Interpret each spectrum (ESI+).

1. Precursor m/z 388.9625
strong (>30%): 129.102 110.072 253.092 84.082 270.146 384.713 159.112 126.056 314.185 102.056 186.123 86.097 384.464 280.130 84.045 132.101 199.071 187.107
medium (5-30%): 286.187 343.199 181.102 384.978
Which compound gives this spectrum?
Fragments with one fitting formula: 102.056 C4H8NO2+, 86.097 C5H12N+, 84.082 C5H10N+, 84.045 C4H6NO+. Elutes at 152 s.

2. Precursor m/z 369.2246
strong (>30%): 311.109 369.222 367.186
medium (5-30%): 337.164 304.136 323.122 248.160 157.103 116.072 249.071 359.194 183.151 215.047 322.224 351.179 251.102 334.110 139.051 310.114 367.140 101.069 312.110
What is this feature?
Fragments with one fitting formula: 116.072 C5H10NO2+, 101.069 C4H9N2O+. Elutes at 174 s.

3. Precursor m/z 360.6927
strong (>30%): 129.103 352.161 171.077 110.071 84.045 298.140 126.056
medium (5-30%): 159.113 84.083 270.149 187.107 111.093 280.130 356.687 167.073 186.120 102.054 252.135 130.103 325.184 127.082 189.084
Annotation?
Fragments with one fitting formula: 111.093 C6H11N2+, 102.054 C4H8NO2+. Elutes at 128 s.

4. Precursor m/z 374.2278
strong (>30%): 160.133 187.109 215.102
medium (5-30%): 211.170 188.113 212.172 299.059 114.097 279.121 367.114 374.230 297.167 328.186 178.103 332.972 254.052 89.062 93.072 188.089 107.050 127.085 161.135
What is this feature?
Best ion formula, uncertain: C19H33O7+. What was isolated is the M+1 isotope of that ion. Elutes at 189 s.

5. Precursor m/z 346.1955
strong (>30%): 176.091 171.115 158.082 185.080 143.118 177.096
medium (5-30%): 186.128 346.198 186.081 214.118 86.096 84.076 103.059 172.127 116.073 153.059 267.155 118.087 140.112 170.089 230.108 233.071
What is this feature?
Mass differences fit C8H13NO5 to 143.118. Fragments with one fitting formula: 118.087 C5H12NO2+, 86.096 C5H12N+. Elutes at 129 s.

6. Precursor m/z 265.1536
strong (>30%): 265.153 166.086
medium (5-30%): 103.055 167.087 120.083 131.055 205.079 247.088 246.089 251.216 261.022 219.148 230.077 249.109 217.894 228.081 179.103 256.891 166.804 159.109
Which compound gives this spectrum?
Best ion formula, uncertain: C14H21N2O3+. A better scan would help confirm this. Elutes at 129 s.

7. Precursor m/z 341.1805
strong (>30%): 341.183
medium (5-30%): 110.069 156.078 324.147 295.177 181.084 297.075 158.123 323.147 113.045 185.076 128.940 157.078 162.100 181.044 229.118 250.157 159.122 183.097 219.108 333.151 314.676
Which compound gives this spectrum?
Mass differences fit CH2O2 to 295.177. Elutes at 109 s.

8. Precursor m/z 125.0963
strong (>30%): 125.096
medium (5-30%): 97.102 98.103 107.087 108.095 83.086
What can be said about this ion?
C8H13O+; most likely C8H12O as [M+H]+. No structure assigned. Elutes at 187 s.
Peaks: 83.086 C6H11+ (loss of C2H2O); 97.102 C7H13+ (loss of CO); 107.087 C8H11+ (loss of H2O); 125.096 C8H13O+ precursor
Structure candidates for C8H12O [M+H]+, most likely first: 4-ethyl-4-methylcyclopent-2-en-1-one, CCC1(C)C=CC(=O)C1: 9%; 3,4-dimethylhexa-3,5-dien-2-one, C=CC(C)=C(C)C(C)=O: 5%; 5-methylhepta-3,6-dien-2-one, C=CC(C)C=CC(C)=O: 4%; 5-Methyl-3-methylene-5-hexen-2-one, C=C(C)CC(=C)C(C)=O: 4%; other: 78%

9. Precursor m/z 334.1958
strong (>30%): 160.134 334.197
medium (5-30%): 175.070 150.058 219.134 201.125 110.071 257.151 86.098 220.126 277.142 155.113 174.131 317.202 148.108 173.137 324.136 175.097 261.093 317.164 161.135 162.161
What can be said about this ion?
C14H28N3O6+; most likely C14H27N3O6 as [M+H]+. No structure assigned. Likely class: Polypeptides. A better scan would help confirm this. Elutes at 158 s.
Peaks: 86.098 C5H12N+; 110.071 C5H8N3+; 148.108 C5H14N3O2+; 160.134 C8H18NO2+; 162.161 C7H20N3O+; 175.070 C6H11N2O4+; 175.097 C8H15O4+; 201.125 C9H17N2O3+; 219.134 C9H19N2O4+; 257.151 C12H21N2O4+ (loss of C2H7NO2); 334.197 C14H28N3O6+ precursor
Structure candidates for C14H27N3O6 [M+H]+, most likely first: CCOC(=O)C(CC(C)C)NC(=O)C(CO)NC(=O)C(N)CO (in silico): 11%; other: 89%

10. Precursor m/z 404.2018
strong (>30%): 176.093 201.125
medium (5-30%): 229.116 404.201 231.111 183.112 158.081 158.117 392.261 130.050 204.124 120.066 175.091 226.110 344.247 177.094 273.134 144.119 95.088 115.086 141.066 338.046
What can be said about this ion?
Mass differences fit C8H13NO5 to 201.125. Fragments with one fitting formula: 115.086 C5H11N2O+. Elutes at 156 s.

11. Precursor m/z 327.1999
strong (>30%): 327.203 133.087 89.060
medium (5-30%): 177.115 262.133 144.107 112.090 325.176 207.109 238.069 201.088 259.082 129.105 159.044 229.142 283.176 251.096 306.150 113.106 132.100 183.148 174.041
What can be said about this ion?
Tentatively heptaethylene glycol, OCCOCCOCCOCCOCCOCCOCCO (C14H30O8, [M+H]+). Much of the strong signal is not assigned to this ion. Elutes at 139 s.

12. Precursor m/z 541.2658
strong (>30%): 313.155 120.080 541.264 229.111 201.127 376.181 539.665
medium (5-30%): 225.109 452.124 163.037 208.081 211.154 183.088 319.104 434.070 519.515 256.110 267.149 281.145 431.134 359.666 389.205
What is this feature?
Formula candidates: C28H37N4O7+ 0.11. Elutes at 207 s.

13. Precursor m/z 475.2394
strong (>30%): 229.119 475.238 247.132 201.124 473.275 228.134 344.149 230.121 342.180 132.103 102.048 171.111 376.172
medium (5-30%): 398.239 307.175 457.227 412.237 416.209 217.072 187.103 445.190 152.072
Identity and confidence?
Mass differences fit H2O to 457.227. Formula candidates: C23H36N2NaO7+ 0.08. Elutes at 133 s.

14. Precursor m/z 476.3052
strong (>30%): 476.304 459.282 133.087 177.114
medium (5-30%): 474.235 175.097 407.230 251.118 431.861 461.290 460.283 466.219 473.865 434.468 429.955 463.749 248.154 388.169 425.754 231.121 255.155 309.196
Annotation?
Best ion formula, uncertain: C20H46NO11+. Much of the strong signal is not assigned to this ion. Elutes at 161 s.

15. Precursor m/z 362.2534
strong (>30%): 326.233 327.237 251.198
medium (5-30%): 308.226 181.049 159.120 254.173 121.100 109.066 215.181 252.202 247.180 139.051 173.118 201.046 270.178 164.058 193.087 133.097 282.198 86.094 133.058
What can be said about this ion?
Composition C18H36NO6+; not identified further. A better scan would help confirm this. Elutes at 196 s.

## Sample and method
Source: Homo sapiens
Instrument: maXis
Preparation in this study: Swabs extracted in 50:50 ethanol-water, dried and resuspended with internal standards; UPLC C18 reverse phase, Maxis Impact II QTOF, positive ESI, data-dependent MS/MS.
Clinical group: healthy
Material: skin swab, chest
Time: Week 8
Method: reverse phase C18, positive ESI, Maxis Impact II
Title: Lululemon clothes study
Accession: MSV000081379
